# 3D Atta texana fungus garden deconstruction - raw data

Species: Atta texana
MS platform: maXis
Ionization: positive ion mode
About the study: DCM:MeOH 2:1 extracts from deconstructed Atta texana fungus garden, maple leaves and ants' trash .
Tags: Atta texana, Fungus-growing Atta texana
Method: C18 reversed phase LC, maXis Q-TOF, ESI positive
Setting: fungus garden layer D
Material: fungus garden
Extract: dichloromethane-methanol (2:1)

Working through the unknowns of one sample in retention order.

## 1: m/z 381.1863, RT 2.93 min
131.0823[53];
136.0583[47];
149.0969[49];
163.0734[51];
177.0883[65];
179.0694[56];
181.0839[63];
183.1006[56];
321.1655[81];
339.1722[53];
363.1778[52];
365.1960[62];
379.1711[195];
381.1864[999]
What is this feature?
Ion formula probably C18H30NaO7+. This scan alone may not settle the call.

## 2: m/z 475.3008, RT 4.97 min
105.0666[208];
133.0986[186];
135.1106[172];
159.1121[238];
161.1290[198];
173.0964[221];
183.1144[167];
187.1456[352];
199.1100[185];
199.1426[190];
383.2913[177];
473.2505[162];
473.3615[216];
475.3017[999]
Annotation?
Ion formula probably C26H44NaO6+. This scan alone may not settle the call.
Fragment ions: 173.0964 = C12H13O+; 199.1100 = C12H16NaO+; 383.2913 = C24H40NaO2+ (loss of C2H4O4); 475.3017 = C26H44NaO6+ precursor

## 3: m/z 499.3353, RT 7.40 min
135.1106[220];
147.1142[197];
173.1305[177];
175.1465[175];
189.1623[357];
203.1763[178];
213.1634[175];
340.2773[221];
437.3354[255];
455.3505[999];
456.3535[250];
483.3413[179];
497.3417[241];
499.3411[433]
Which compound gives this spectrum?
No confident match or formula.

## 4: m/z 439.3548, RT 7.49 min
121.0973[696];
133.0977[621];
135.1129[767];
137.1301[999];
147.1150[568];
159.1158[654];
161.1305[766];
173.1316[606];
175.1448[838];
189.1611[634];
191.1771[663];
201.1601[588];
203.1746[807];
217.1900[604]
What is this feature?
Composition C30H47O2+; not identified further. This scan alone may not settle the call. Much of the strong signal is not assigned to this ion.

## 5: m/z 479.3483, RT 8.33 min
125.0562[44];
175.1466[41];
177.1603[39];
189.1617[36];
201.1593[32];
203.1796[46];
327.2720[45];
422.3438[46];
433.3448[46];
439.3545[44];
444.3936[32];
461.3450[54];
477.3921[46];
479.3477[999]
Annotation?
Ion formula probably C30H48NaO3+.

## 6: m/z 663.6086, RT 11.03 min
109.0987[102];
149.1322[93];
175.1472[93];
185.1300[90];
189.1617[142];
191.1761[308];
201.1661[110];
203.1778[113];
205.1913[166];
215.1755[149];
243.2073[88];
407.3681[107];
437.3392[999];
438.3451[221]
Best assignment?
By mass alone: 149.1322 C11H17+.
